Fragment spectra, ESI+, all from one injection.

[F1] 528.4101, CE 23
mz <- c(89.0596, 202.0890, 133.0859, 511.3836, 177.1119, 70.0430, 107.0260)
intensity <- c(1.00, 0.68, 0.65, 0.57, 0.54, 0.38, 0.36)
ann <- c("C4H9O2+", NA, "C6H13O3+", "C26H55O9+ loss of NH3", "C8H17O4+", NA, NA)
-> Ion C26H58NO9+, likely [M+NH4]+ of C26H54O9; structure open. Elutes at 26.8 min.
Structure candidates for C26H54O9 [M+NH4]+, most likely first: CCCCCCCCCCOCCOCCOCCOCCOCCOCCOCCOCCO: 45%; other: 55%

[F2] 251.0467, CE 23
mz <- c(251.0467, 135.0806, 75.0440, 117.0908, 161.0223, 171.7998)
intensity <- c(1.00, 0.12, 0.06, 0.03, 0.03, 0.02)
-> Ranked ion formulas (unconfirmed): C12H12O4P+ (54% of fragment height). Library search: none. Elutes at 26.8 min.

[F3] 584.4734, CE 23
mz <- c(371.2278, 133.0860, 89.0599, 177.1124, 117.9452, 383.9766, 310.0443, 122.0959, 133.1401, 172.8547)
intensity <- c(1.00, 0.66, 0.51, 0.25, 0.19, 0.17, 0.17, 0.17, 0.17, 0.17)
ann <- c("C16H35O9+", "C6H13O3+", "C4H9O2+", "C8H17O4+", NA, NA, NA, NA, NA, NA)
-> Ion C30H66NO9+, likely [M+NH4]+ of C30H62O9; structure open. Elutes at 26.8 min.
Structure candidates for C30H62O9 [M+NH4]+, most likely first: CCCCCCCCCCCCCCOCCOCCOCCOCCOCCOCCOCCOCCO: 45%; CCCCCCCCCCCCC(C)OCCOCCOCCOCCOCCOCCOCCOCCO (in silico): 3%; other: 52%

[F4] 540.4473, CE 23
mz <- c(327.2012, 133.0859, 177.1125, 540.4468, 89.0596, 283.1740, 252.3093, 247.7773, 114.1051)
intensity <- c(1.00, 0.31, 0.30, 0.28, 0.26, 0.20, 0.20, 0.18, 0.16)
ann <- c("C14H31O8+", NA, NA, "C28H62NO8+ precursor", NA, NA, NA, NA, NA)
-> Tentatively CCCCCCCCCCCCCCOCCOCCOCCOCCOCCOCCOCCO or a related isomer (C28H58O8, [M+NH4]+). Elutes at 26.8 min.
Structure candidates for C28H58O8 [M+NH4]+, most likely first: CCCCCCCCCCCCCCOCCOCCOCCOCCOCCOCCOCCO: 44%; other: 56%

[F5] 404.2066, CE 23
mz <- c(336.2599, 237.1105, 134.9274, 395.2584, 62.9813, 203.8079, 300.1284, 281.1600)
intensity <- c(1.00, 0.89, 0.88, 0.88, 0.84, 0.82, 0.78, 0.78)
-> Ion formula probably C22H30NO6+. This scan alone may not settle the call. Some main peaks are unassigned, so the spectrum may be mixed. Elutes at 26.8 min.

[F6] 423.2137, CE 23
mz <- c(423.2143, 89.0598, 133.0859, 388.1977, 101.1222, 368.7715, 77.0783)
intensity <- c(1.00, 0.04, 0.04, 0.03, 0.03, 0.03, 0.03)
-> Ion formula probably C24H32NaO5+. This ion alone may not settle the call. Elutes at 26.8 min.

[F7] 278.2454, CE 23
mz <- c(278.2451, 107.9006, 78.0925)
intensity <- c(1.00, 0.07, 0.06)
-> Ion formula probably C16H33NNaO+. This ion alone may not settle the call. Elutes at 26.8 min.

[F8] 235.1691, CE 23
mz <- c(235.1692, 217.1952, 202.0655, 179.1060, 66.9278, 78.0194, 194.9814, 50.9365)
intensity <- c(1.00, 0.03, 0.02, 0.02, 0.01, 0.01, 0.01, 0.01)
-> Ion formula probably C15H23O2+. This scan alone may not settle the call. Elutes at 26.8 min.

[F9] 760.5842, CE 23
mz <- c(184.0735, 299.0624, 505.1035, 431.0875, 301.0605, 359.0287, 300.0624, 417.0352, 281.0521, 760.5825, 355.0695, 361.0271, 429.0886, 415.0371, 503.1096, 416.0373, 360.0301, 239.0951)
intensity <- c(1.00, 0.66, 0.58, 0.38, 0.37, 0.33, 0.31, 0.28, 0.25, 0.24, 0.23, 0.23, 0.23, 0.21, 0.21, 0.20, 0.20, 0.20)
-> Formula: undetermined. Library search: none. The spectrum may be mixed. Elutes at 26.8 min.

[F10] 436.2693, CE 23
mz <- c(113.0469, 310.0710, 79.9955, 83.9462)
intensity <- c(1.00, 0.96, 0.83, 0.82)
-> Ion formula probably C24H38NO6+. Some main peaks are unassigned, so the spectrum may be mixed. Elutes at 26.8 min.

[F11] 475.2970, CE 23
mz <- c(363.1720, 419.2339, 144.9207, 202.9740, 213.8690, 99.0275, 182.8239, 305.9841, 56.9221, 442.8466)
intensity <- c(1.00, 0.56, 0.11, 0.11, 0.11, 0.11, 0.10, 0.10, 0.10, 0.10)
ann <- c("C20H28O4P+", "C24H36O4P+ loss of C4H8", NA, NA, NA, NA, NA, NA, NA, NA)
-> Ion formula probably C28H44O4P+. Elutes at 26.9 min.
Structure candidates for C28H43O4P [M+H]+, most likely first: CC(C)(C)CC(C)(C)c1ccc(OP(=O)(O)Oc2ccc(C(C)(C)CC(C)(C)C)cc2)cc1: 42%; other: 58%

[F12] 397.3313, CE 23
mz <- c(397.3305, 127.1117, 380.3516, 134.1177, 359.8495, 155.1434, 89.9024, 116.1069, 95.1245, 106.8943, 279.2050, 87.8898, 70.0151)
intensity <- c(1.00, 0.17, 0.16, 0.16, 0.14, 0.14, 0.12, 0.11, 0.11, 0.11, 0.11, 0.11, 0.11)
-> Ion formula C24H45O4+; adduct and structure open. This scan alone may not settle the call. Elutes at 26.9 min.

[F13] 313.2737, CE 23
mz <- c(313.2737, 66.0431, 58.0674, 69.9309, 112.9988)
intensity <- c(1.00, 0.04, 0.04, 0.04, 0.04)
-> Ion formula probably C19H37O3+. This scan alone may not settle the call. Elutes at 26.9 min.

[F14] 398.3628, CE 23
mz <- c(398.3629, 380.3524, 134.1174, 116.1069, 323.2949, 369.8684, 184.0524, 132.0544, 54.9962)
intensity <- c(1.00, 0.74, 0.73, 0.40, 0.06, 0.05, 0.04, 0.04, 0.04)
ann <- c("C24H48NO3+ precursor", "C24H46NO2+ loss of H2O", "C6H16NO2+", "C6H14NO+", "C21H39O2+ loss of C3H9NO", NA, NA, NA, NA)
-> A weak lead: FA 18:1 amide of diisopropanolamine, C24H47NO3, [M+H]+. Elutes at 26.9 min.

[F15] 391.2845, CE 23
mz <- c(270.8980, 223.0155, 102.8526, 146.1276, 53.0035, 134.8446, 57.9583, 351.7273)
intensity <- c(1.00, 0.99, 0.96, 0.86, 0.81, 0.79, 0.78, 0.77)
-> Ion formula probably C24H39O4+. This scan alone may not settle the call. Some main peaks are unassigned, so the spectrum may be mixed. Elutes at 26.9 min.

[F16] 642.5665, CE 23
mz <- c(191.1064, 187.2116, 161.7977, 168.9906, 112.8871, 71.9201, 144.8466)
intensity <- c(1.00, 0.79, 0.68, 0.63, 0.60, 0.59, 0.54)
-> Ion formula probably C38H76NO6+. This scan alone may not settle the call. Some main peaks are unassigned, so the spectrum may be mixed. Elutes at 26.9 min.

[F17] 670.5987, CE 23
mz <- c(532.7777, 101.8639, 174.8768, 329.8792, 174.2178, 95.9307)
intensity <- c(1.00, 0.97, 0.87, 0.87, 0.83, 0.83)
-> Likely inorganic or metal-containing ion. Elutes at 26.9 min.

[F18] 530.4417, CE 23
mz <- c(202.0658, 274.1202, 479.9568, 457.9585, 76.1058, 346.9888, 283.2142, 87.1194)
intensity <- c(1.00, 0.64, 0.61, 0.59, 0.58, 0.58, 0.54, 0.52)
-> Ion formula probably C30H60NO6+. This scan alone may not settle the call. Some main peaks are unassigned, so the spectrum may be mixed. Elutes at 26.9 min.

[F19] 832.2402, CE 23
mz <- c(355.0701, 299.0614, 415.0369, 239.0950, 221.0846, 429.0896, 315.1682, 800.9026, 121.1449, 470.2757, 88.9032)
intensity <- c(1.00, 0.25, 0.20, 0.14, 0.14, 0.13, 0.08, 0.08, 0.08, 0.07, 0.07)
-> Likely siloxane background ion. Elutes at 26.9 min.

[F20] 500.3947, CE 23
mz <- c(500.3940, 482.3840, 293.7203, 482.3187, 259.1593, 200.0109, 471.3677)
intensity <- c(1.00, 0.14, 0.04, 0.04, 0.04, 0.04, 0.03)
ann <- c("C28H54NO6+ precursor", "C28H52NO5+ loss of H2O", NA, NA, NA, NA, "C27H51O6+ loss of CH3N")
-> Ion formula probably C28H54NO6+. Elutes at 26.9 min.

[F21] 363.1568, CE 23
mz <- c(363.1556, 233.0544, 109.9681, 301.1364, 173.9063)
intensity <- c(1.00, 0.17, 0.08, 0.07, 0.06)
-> Ion formula probably C21H24NaO4+. This ion alone may not settle the call. Elutes at 26.9 min.

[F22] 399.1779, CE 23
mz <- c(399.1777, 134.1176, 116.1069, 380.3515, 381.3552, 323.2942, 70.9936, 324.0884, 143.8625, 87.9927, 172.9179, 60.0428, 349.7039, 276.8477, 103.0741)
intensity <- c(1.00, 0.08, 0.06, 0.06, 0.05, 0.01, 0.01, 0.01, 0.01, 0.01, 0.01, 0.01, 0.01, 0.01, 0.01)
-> Formula: undetermined. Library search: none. Elutes at 26.9 min.

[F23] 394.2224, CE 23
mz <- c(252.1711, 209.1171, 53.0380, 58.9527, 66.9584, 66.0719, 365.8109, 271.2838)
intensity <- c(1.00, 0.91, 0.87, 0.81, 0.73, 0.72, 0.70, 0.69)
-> Ion formula probably C21H32NO6+. Elutes at 26.9 min.

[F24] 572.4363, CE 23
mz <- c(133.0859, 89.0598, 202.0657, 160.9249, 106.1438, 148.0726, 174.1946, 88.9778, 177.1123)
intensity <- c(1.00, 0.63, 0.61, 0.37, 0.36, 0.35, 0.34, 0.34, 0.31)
ann <- c("C6H13O3+", "C4H9O2+", NA, NA, NA, NA, NA, NA, "C8H17O4+")
-> Ion C28H62NO10+, likely [M+NH4]+ of C28H58O10; structure open. Likely class: Organooxygen compounds. This scan alone may not settle the call. Elutes at 26.9 min.
Structure candidates for C28H58O10 [M+NH4]+, most likely first: CCCCCCCCCCOCCOCCOCCOCCOCCOCCOCCOCCOCCO: 37%; CC(C)CCCCCCCOCCOCCOCCOCCOCCOCCOCCOCCOCCO: 3%; other: 60%

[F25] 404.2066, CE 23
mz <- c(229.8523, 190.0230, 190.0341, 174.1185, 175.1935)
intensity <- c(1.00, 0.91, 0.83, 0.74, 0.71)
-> Ion formula probably C22H30NO6+. This scan alone may not settle the call. Some main peaks are unassigned, so the spectrum may be mixed. Elutes at 27.0 min.

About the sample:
Organism or sample type: Homo sapiens
Acquired on: Thermo Orbitrap Exploris 240
Material: cultured fibroblast cells
Time: 72 hours post infection
Strain: HFF-hTERT fibroblasts
Treatment: HCMV infection (TB40/E-GFP)
Sample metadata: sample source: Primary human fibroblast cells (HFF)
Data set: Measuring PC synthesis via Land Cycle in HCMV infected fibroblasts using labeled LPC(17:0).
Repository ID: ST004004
